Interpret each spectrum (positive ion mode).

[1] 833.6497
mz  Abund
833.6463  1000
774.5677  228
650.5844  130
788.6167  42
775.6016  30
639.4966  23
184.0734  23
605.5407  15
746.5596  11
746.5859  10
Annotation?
Composition C47H91N2NaO6P+; not identified further. tR 453 s.

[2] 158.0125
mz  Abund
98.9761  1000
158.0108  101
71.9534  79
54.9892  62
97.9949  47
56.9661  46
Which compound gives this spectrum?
Reads as inorganic or metal-containing ion. Estimated probability 0.80. tR 596 s.

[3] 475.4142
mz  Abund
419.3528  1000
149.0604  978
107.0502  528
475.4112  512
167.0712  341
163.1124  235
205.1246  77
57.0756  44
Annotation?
Neutral losses: C4H8 to 419.3528. Formula candidates: C31H55O3+ (70% of fragment height). Top candidate: [M+H]+ of C31H54O3. If C31H55O3+: main product ions: 419.3528 C27H47O3+, 167.0712 C9H11O3+, 163.1124 C11H15O+, 149.0604 C9H9O2+, 107.0502 C7H7O+. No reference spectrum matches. tR 493 s.

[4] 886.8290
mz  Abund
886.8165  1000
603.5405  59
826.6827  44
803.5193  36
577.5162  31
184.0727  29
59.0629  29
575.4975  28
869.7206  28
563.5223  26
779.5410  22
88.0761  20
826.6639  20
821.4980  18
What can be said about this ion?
Low-mass fragments fit 88.0761 C4H10NO+. Formula: undetermined. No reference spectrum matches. tR 588 s.

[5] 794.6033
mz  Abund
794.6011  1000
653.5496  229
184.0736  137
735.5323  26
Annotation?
C46H85NO7P+; most likely C46H84NO7P as [M+H]+. No structure assigned. Estimated probability 0.84. tR 444 s.
Fragment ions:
- 794.6011 C46H85NO7P+ (precursor)
- 735.5323 C43H76O7P+ (C3H9N lost)
- 184.0736 C5H15NO4P+

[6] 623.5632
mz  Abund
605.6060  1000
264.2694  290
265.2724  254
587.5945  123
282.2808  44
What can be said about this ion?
Best ion formula, uncertain: C39H75O5+. Much of the strong signal is not assigned to this ion. tR 511 s.

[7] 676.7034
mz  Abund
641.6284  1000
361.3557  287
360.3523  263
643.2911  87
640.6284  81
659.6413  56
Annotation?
Reads as inorganic or metal-containing ion. Estimated probability 0.80. tR 557 s.

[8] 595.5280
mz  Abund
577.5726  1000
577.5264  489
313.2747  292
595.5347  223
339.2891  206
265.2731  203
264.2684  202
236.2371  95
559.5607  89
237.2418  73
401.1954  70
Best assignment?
Composition C37H71O5+; not identified further. A better scan would help confirm this. Much of the strong signal is not assigned to this ion. tR 483 s.

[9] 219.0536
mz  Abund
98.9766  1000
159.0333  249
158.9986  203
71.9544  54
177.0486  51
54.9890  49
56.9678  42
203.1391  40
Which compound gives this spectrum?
Reads as metal adduct ion. Estimated probability 0.60. tR 536 s.

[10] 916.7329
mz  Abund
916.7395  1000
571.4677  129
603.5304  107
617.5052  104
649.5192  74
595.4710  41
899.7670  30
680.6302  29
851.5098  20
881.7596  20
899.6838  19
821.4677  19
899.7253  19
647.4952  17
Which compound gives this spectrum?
Best ion formula, uncertain: C59H98NO6+. A better scan would help confirm this. tR 592 s.

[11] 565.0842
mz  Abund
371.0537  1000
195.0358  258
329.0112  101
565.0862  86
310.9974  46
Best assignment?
Formula candidates: C16H27N2O16P2+ (84% of fragment height). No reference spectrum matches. tR 457 s.

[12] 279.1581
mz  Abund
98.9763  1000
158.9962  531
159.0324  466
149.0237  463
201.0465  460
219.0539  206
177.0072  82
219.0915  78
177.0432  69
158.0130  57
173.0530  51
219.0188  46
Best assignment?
Probably not a sample metabolite as such: calcium adduct ion, CaC10H27N2O4+. Estimated probability 0.73. tR 583 s.

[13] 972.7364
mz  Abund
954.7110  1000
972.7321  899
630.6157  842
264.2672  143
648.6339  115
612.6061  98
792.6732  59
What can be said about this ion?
Composition C54H102NO13+; not identified further. Estimated probability 1.00. tR 464 s.
Fragment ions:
- 972.7321 C54H102NO13+ (precursor)
- 792.6732 C48H90NO7+ (C6H12O6 lost)
- 648.6339 C42H82NO3+
- 630.6157 C42H80NO2+
- 264.2672 C18H34N+

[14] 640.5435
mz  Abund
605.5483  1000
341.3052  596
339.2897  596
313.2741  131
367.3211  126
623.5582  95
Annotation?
Reads as inorganic or metal-containing ion. Estimated probability 0.80. tR 509 s.

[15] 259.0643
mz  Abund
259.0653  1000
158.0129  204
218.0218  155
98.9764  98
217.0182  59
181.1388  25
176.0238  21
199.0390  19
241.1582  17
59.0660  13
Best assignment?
Probably not a sample metabolite as such: iron adduct ion, FeC13H17NO+. Estimated probability 0.67. tR 578 s.

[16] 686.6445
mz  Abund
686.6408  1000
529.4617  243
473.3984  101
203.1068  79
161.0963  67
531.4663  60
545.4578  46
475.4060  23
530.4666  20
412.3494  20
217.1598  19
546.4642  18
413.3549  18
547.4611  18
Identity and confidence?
A weak lead: Cer 43:1;O2, C43H85NO3, [M+Na]+. This ion alone may not settle the call. Estimated probability 0.50. tR 550 s.
Fragment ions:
- 686.6408 C43H85NNaO3+ (precursor)
- 529.4617 C33H62NaO3+ (C10H23N lost)
- 473.3984 C29H54NaO3+
- 217.1598 C15H21O+
- 161.0963 C11H13O+

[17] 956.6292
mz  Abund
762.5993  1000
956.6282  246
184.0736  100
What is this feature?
Best ion formula, uncertain: C53H92NNaO10P+. This ion alone may not settle the call. tR 446 s.

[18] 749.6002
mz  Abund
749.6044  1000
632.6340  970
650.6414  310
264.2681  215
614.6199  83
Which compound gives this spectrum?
Best ion formula, uncertain: C47H82NaO5+. This ion alone may not settle the call. tR 535 s.

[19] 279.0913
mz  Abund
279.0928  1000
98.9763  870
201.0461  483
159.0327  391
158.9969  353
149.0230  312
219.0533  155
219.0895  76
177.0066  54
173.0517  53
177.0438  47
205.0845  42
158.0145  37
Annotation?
Reads as metal adduct ion. Estimated probability 0.56. tR 555 s.

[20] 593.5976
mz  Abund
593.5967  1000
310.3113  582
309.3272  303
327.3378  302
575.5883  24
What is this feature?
[M+H]+ of C38H76N2O2; probably CCCCCCCCCCCCCCCCCC(=O)NCCNC(=O)CCCCCCCCCCCCCCCCC or a near isomer. Likely class: Fatty Acyls. Estimated probability 0.75. tR 503 s.
Possible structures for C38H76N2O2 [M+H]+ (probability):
- CCCCCCCCCCCCCCCCCC(=O)NCCNC(=O)CCCCCCCCCCCCCCCCC, p=0.75
- other, p=0.25
Fragment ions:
- 593.5967 C38H77N2O2+ (precursor)
- 575.5883 C38H75N2O+ (H2O lost)
- 327.3378 C20H43N2O+
- 310.3113 C20H40NO+
- 309.3272 C20H41N2+

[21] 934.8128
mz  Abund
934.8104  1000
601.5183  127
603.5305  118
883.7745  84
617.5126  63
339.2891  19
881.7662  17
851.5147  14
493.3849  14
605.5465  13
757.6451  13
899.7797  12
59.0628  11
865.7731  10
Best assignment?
Formula: undetermined. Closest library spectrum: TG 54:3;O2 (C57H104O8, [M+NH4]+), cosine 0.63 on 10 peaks; too weak to name it. tR 570 s.

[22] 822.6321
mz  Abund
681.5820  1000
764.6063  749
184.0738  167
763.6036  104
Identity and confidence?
C48H89NO7P+; most likely C48H88NO7P as [M+H]+. No structure assigned. Estimated probability 0.80. tR 451 s.
Fragment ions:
- 764.6063 C46H85O6P+•
- 763.6036 C46H84O6P+ (C2H5NO lost)
- 184.0738 C5H15NO4P+

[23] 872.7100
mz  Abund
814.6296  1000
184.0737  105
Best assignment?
Likely the lipid PC 42:1 (C50H98NO8P, [M+H]+). Estimated probability 0.78. tR 454 s.
Fragment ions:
- 814.6296 C46H89NO8P+ (C4H10 lost)
- 184.0737 C5H15NO4P+

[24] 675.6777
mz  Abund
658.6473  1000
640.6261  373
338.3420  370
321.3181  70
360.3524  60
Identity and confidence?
Formula candidates: C44H87N2O2+ (88% of fragment height). If C44H87N2O2+: fragments: 658.6473 C44H84NO2+, 338.3420 C22H44NO+. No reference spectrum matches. tR 593 s.

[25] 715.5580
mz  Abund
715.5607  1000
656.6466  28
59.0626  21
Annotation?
Best ion formula, uncertain: C43H80KO5+. This ion alone may not settle the call. tR 540 s.

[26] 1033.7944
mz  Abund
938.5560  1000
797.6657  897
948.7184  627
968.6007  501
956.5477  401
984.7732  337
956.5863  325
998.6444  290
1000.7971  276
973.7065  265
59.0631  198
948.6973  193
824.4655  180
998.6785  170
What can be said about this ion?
Best ion formula, uncertain: C67H105N2O6+. This ion alone may not settle the call. tR 595 s.

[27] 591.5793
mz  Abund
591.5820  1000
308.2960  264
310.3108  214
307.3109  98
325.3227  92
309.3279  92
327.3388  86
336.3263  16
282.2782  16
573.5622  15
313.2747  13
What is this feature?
[M+H]+ of C38H74N2O2; a weak lead is N-[2-[[(Z)-octadec-9-enoyl]amino]ethyl]octadecanamide, CCCCCCCCC=CCCCCCCCC(=O)NCCNC(=O)CCCCCCCCCCCCCCCCC or something close to it. Likely class: Fatty Acyls. Estimated probability 0.63. tR 475 s.
Possible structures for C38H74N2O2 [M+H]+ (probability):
- N-[2-[[(Z)-octadec-9-enoyl]amino]ethyl]octadecanamide, CCCCCCCCC=CCCCCCCCC(=O)NCCNC(=O)CCCCCCCCCCCCCCCCC, p=0.63
- other, p=0.37
Fragment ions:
- 591.5820 C38H75N2O2+ (precursor)
- 336.3263 C22H42NO+
- 327.3388 C20H43N2O+
- 325.3227 C20H41N2O+
- 310.3108 C20H40NO+
- 309.3279 C20H41N2+
- 308.2960 C20H38NO+
- 307.3109 C20H39N2+
- 282.2782 C18H36NO+

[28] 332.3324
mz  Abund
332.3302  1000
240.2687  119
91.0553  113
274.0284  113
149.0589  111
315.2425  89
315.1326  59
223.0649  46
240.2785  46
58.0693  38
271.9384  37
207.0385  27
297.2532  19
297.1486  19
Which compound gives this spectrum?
[M]+ of C23H42N; a weak lead is Benzyl-dimethyl-tetradecylammonium, CCCCCCCCCCCCCC[N+](C)(C)Cc1ccccc1 or something close to it. tR 536 s.

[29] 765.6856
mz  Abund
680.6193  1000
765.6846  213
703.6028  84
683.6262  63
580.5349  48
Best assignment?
Best ion formula, uncertain: C50H89N2O3+. This ion alone may not settle the call. Estimated probability 0.86. tR 556 s.
Fragment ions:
- 765.6846 C50H89N2O3+ (precursor)
- 683.6262 C48H79N2+ (C2H10O3 lost)
- 680.6193 C45H80N2O2+•

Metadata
Organism: Homo sapiens
This injection: material: cultured liver cells; method: positive mode QTOF; strain: Huh-7
Title: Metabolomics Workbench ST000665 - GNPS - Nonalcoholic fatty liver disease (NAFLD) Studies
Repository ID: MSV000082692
